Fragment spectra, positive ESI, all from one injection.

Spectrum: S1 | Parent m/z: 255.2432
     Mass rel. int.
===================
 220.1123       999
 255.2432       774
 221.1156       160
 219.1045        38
The ion is C15H31N2O+. This scan alone may not settle the call. Some main peaks are unassigned, so the spectrum may be mixed.

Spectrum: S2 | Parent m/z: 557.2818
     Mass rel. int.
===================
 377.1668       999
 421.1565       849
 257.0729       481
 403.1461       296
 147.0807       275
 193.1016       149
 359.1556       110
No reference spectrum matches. Tentative formulas, best first: C34H38FN2O4+ (score 0.75, explains 100%); C25H41N4O10+ (score 0.14, explains 100%); C35H42O4P+ (score 0.10, explains 100%). The first would be C34H37FN2O4 as [M+H]+. If C34H38FN2O4+: fragments: 421.1565 C24H22FN2O4+, 403.1461 C24H20FN2O3+, 377.1668 C23H22FN2O2+, 359.1556 C23H20FN2O+, 257.0729 C14H10FN2O2+, 147.0807 C10H11O+.

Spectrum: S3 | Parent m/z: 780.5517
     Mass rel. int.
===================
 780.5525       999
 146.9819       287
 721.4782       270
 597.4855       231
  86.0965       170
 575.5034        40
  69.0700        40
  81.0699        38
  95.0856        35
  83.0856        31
C42H80NNaO8P+; most likely C42H80NO8P as [M+Na]+. No structure assigned. Class: Glycerophospholipids. Confidence 0.88.
Annotated peaks: m/z 69.0700 C5H9+; m/z 81.0699 C6H9+; m/z 83.0856 C6H11+; m/z 86.0965 C5H12N+; m/z 95.0856 C7H11+; m/z 146.9819 C2H5NaO4P+; m/z 721.4782 C39H71NaO8P+ (C3H9N lost); m/z 780.5525 C42H80NNaO8P+ precursor

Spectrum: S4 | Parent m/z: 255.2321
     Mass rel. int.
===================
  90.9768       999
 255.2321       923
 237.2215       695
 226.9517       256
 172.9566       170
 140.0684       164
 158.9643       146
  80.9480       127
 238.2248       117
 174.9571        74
The ion is C16H31O2+. Some main peaks are unassigned, so the spectrum may be mixed.

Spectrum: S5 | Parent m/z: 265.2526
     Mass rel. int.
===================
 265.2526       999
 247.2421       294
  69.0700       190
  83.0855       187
C18H33O+; most likely C18H32O as [M+H]+. No structure assigned. Confidence 0.73.
Structure candidates for C18H32O [M+H]+, most likely first: 3-butyl-2,2-dicyclohexyloxirane, CCCCC1OC1(C1CCCCC1)C1CCCCC1 11%; something else 89%
Annotated peaks: m/z 69.0700 C5H9+; m/z 83.0855 C6H11+; m/z 247.2421 C18H31+ (H2O lost); m/z 265.2526 C18H33O+ precursor

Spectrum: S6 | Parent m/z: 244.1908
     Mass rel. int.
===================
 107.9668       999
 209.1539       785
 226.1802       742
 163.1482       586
The ion is C13H26NO3+. Confidence 0.94.
Annotated peaks: m/z 163.1482 C12H19+ (CH7NO3 lost); m/z 209.1539 C13H21O2+ (H2O + NH3 lost); m/z 226.1802 C13H24NO2+ (H2O lost)

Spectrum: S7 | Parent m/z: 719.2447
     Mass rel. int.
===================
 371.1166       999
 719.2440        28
Ion formula probably C44H42NaO4P2+.

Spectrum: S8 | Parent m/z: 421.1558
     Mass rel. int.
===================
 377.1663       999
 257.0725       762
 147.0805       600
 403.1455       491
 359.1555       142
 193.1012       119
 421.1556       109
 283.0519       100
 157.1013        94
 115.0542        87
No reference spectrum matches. Tentative formulas, best first: C25H26O4P+ (score 0.58, explains 100%); C15H25N4O10+ (score 0.34, explains 100%). The first would be C25H25O4P as [M+H]+. If C25H26O4P+: peaks explained: 403.1455 C25H24O3P+, 283.0519 C16H12O3P+, 193.1012 C15H13+, 157.1013 C12H13+, 147.0805 C10H11O+, 115.0542 C9H7+. Precursor loses H2O to 403.1455, CO2 to 377.1663.

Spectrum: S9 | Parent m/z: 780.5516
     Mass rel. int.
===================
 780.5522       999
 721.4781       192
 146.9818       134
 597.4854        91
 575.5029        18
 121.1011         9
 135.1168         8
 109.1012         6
C42H80NNaO8P+; most likely C42H80NO8P as [M+Na]+. No structure assigned. Class: Glycerophospholipids. Confidence 0.81.
Annotated peaks: m/z 121.1011 C9H13+; m/z 135.1168 C10H15+; m/z 146.9818 C2H5NaO4P+; m/z 721.4781 C39H71NaO8P+ (C3H9N lost); m/z 780.5522 C42H80NNaO8P+ precursor

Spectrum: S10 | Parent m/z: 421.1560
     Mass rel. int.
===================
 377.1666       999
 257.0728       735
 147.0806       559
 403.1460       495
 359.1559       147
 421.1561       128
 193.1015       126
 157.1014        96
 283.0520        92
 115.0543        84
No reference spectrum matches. Tentative formulas, best first: C25H26O4P+ (score 0.53, explains 100%); C15H25N4O10+ (score 0.38, explains 100%). The first would be C25H25O4P as [M+H]+. If C25H26O4P+: main product ions: 403.1460 C25H24O3P+, 283.0520 C16H12O3P+, 193.1015 C15H13+, 157.1014 C12H13+, 147.0806 C10H11O+, 115.0543 C9H7+. Precursor loses H2O to 403.1460, CO2 to 377.1666.

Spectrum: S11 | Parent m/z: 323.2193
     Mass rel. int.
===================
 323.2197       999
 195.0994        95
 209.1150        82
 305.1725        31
Ion formula probably C17H32NaO4+. Confidence 0.58.
Annotated peaks: m/z 195.0994 C9H16NaO3+; m/z 209.1150 C10H18NaO3+; m/z 323.2197 C17H32NaO4+ precursor

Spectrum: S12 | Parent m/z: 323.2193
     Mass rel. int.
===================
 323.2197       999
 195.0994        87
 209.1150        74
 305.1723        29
Ion formula probably C17H32NaO4+. Confidence 0.58.
Annotated peaks: m/z 195.0994 C9H16NaO3+; m/z 209.1150 C10H18NaO3+; m/z 323.2197 C17H32NaO4+ precursor

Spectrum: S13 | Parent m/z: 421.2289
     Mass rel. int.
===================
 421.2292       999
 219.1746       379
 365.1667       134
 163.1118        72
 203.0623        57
The ion is C27H34O2P+.

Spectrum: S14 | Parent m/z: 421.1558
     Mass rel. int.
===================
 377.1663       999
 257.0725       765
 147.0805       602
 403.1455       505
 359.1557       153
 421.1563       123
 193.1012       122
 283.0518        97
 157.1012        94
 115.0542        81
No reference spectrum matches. Tentative formulas, best first: C25H26O4P+ (score 0.63, explains 100%); C15H25N4O10+ (score 0.29, explains 100%). If C25H26O4P+: fragment formulas: 403.1455 C25H24O3P+, 283.0518 C16H12O3P+, 193.1012 C15H13+, 157.1012 C12H13+, 147.0805 C10H11O+, 115.0542 C9H7+. Precursor loses H2O to 403.1455, CO2 to 377.1663.

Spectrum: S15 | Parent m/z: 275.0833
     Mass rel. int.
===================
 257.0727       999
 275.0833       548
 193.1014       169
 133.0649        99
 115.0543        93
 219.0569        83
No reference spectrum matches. Tentative formulas, best first: C16H16ClO2+ (score 0.78, explains 100%); C15H16O3P+ (score 0.14, explains 100%). The first would be C16H15ClO2 as [M+H]+. If C16H16ClO2+: fragment formulas: 257.0727 C16H14ClO+, 219.0569 C13H12ClO+, 193.1014 C15H13+, 133.0649 C9H9O+, 115.0543 C9H7+. Precursor loses H2O to 257.0727.

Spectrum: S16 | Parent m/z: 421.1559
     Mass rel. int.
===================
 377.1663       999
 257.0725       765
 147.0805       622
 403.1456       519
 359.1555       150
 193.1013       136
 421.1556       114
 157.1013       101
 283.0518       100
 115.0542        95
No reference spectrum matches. Tentative formulas, best first: C25H26O4P+ (score 0.55, explains 100%); C15H25N4O10+ (score 0.36, explains 100%). If C25H26O4P+: fragments: 403.1456 C25H24O3P+, 283.0518 C16H12O3P+, 193.1013 C15H13+, 157.1013 C12H13+, 147.0805 C10H11O+, 115.0542 C9H7+. Precursor loses H2O to 403.1456, CO2 to 377.1663.

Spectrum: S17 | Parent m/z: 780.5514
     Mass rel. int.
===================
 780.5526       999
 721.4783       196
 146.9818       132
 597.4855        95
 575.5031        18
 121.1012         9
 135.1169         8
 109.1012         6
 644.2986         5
C42H80NNaO8P+; most likely C42H80NO8P as [M+Na]+. No structure assigned. Confidence 0.81.
Annotated peaks: m/z 121.1012 C9H13+; m/z 135.1169 C10H15+; m/z 146.9818 C2H5NaO4P+; m/z 721.4783 C39H71NaO8P+ (C3H9N lost); m/z 780.5526 C42H80NNaO8P+ precursor

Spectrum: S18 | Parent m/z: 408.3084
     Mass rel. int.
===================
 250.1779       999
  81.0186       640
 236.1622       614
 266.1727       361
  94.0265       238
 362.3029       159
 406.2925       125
Ion formula probably C22H43NNaO4+. This scan alone may not settle the call. Confidence 0.82.
Annotated peaks: m/z 81.0186 CH5O4+; m/z 94.0265 C3H5NNaO+; m/z 236.1622 C12H23NNaO2+; m/z 250.1779 C13H25NNaO2+; m/z 266.1727 C13H25NNaO3+; m/z 362.3029 C21H41NNaO2+ (CH2O2 lost)

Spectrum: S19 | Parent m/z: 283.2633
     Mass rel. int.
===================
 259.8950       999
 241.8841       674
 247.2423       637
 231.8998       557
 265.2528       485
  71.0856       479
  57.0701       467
The ion is C18H35O2+. Some main peaks are unassigned, so the spectrum may be mixed.

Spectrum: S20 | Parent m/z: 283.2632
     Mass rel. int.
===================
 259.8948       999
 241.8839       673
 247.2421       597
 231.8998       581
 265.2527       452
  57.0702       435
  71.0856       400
The ion is C18H35O2+. Some main peaks are unassigned, so the spectrum may be mixed.

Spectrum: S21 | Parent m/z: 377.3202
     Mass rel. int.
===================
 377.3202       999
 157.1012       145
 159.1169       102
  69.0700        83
Ion formula probably C28H41+. Confidence 0.79.
Structure candidates for C28H44O2 [M+H-2H2O]+, most likely first: CC(C)C(C)C=CC(C)C1CCC2C3=CC=C4CC(O)C(O)CC4(C)C3CCC21C 5%; CC1=C(C=CC2=CCCC3(C)C2CCC3C(C)C=CC(C)C(C)C)CC(O)CC1O 5%; something else 90%
Annotated peaks: m/z 69.0700 C5H9+; m/z 157.1012 C12H13+; m/z 159.1169 C12H15+; m/z 377.3202 C28H41+ precursor

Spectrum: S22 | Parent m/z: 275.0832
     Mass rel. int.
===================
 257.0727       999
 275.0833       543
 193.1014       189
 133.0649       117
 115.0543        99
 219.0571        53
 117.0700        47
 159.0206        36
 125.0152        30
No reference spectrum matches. Tentative formulas, best first: C16H16ClO2+ (score 0.80, explains 100%); C15H16O3P+ (score 0.18, explains 100%). The first would be C16H15ClO2 as [M+H]+. If C16H16ClO2+: fragments: 257.0727 C16H14ClO+, 219.0571 C13H12ClO+, 193.1014 C15H13+, 133.0649 C9H9O+, 117.0700 C9H9+, 115.0543 C9H7+. Precursor loses H2O to 257.0727.

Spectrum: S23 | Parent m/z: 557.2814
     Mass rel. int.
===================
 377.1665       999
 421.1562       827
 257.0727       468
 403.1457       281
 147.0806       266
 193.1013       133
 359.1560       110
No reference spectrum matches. Tentative formulas, best first: C34H38FN2O4+ (score 0.62, explains 100%); C35H42O4P+ (score 0.13, explains 100%); C25H41N4O10+ (score 0.11, explains 100%). The first would be C34H37FN2O4 as [M+H]+. If C34H38FN2O4+: fragment formulas: 421.1562 C24H22FN2O4+, 403.1457 C24H20FN2O3+, 359.1560 C23H20FN2O+, 257.0727 C14H10FN2O2+, 193.1013 C15H13+, 147.0806 C10H11O+.

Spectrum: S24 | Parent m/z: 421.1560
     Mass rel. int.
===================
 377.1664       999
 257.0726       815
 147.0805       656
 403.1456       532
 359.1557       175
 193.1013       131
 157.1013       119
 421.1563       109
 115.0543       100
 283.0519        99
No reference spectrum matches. Tentative formulas, best first: C25H26O4P+ (score 0.53, explains 100%); C15H25N4O10+ (score 0.38, explains 100%). The first would be C25H25O4P as [M+H]+. If C25H26O4P+: peaks explained: 403.1456 C25H24O3P+, 283.0519 C16H12O3P+, 193.1013 C15H13+, 157.1013 C12H13+, 147.0805 C10H11O+, 115.0543 C9H7+. Precursor loses H2O to 403.1456, CO2 to 377.1664.

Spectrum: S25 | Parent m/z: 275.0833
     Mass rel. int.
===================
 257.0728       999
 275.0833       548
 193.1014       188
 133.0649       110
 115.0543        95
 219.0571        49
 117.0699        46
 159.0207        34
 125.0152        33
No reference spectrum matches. Tentative formulas, best first: C16H16ClO2+ (score 0.80, explains 100%); C15H16O3P+ (score 0.19, explains 100%). The first would be C16H15ClO2 as [M+H]+. If C16H16ClO2+: peaks explained: 257.0728 C16H14ClO+, 219.0571 C13H12ClO+, 193.1014 C15H13+, 133.0649 C9H9O+, 117.0699 C9H9+, 115.0543 C9H7+. Precursor loses H2O to 257.0728.

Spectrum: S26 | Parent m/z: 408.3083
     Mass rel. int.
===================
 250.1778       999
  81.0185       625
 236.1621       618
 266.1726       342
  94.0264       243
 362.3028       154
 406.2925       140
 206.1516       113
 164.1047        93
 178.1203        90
Ion formula probably C22H43NNaO4+. This scan alone may not settle the call. Confidence 0.82.
Annotated peaks: m/z 81.0185 CH5O4+; m/z 94.0264 C3H5NNaO+; m/z 164.1047 C8H15NNaO+; m/z 178.1203 C9H17NNaO+; m/z 206.1516 C11H21NNaO+; m/z 236.1621 C12H23NNaO2+; m/z 250.1778 C13H25NNaO2+; m/z 266.1726 C13H25NNaO3+; m/z 362.3028 C21H41NNaO2+ (CH2O2 lost)

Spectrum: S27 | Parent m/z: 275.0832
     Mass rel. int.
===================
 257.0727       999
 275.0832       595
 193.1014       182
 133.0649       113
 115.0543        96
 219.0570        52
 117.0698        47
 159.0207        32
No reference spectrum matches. Tentative formulas, best first: C16H16ClO2+ (score 0.80, explains 100%); C15H16O3P+ (score 0.18, explains 100%). The first would be C16H15ClO2 as [M+H]+. If C16H16ClO2+: main product ions: 257.0727 C16H14ClO+, 219.0570 C13H12ClO+, 193.1014 C15H13+, 133.0649 C9H9O+, 117.0698 C9H9+, 115.0543 C9H7+. Precursor loses H2O to 257.0727.

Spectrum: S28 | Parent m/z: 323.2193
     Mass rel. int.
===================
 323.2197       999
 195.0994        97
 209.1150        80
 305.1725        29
Ion formula probably C17H32NaO4+. Confidence 0.58.
Annotated peaks: m/z 195.0994 C9H16NaO3+; m/z 209.1150 C10H18NaO3+; m/z 323.2197 C17H32NaO4+ precursor

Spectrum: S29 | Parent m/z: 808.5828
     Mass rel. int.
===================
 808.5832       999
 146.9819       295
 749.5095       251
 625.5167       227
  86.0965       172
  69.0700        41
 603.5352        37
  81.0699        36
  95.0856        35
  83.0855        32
C44H84NNaO8P+; most likely C44H84NO8P as [M+Na]+. No structure assigned. Class: Glycerophospholipids. Confidence 0.71.
Annotated peaks: m/z 69.0700 C5H9+; m/z 81.0699 C6H9+; m/z 83.0855 C6H11+; m/z 86.0965 C5H12N+; m/z 95.0856 C7H11+; m/z 146.9819 C2H5NaO4P+; m/z 603.5352 C39H71O4+; m/z 749.5095 C41H75NaO8P+ (C3H9N lost); m/z 808.5832 C44H84NNaO8P+ precursor

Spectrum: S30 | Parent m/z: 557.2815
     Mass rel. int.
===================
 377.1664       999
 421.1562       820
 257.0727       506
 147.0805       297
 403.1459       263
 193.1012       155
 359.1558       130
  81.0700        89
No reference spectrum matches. Tentative formulas, best first: C34H38FN2O4+ (score 0.60, explains 100%); C35H42O4P+ (score 0.13, explains 100%); C25H41N4O10+ (score 0.12, explains 100%). The first would be C34H37FN2O4 as [M+H]+. If C34H38FN2O4+: fragment formulas: 421.1562 C24H22FN2O4+, 403.1459 C24H20FN2O3+, 359.1558 C23H20FN2O+, 257.0727 C14H10FN2O2+, 193.1012 C15H13+, 147.0805 C10H11O+, 81.0700 C6H9+.

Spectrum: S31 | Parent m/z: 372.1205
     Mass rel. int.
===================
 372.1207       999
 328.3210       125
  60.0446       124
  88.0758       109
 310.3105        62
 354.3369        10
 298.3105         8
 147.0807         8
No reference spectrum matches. Formula: undetermined.

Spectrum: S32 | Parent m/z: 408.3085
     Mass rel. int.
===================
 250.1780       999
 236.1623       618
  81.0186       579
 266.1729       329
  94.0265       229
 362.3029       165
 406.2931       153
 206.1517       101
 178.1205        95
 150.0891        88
Ion formula probably C22H43NNaO4+. This scan alone may not settle the call. Confidence 0.80.
Annotated peaks: m/z 81.0186 CH5O4+; m/z 94.0265 C3H5NNaO+; m/z 150.0891 C7H13NNaO+; m/z 178.1205 C9H17NNaO+; m/z 206.1517 C11H21NNaO+; m/z 236.1623 C12H23NNaO2+; m/z 250.1780 C13H25NNaO2+; m/z 266.1729 C13H25NNaO3+; m/z 362.3029 C21H41NNaO2+ (CH2O2 lost)

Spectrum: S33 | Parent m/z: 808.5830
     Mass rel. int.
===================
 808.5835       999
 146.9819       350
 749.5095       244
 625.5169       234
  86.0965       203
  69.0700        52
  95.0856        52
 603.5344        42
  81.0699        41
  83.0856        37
C44H84NNaO8P+; most likely C44H84NO8P as [M+Na]+. No structure assigned. Class: Glycerophospholipids. Confidence 0.71.
Annotated peaks: m/z 69.0700 C5H9+; m/z 81.0699 C6H9+; m/z 83.0856 C6H11+; m/z 86.0965 C5H12N+; m/z 95.0856 C7H11+; m/z 146.9819 C2H5NaO4P+; m/z 749.5095 C41H75NaO8P+ (C3H9N lost); m/z 808.5835 C44H84NNaO8P+ precursor

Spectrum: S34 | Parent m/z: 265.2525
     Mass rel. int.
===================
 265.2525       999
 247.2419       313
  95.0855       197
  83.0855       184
C18H33O+; most likely C18H32O as [M+H]+. No structure assigned. Confidence 0.72.
Annotated peaks: m/z 83.0855 C6H11+; m/z 95.0855 C7H11+; m/z 247.2419 C18H31+ (H2O lost); m/z 265.2525 C18H33O+ precursor
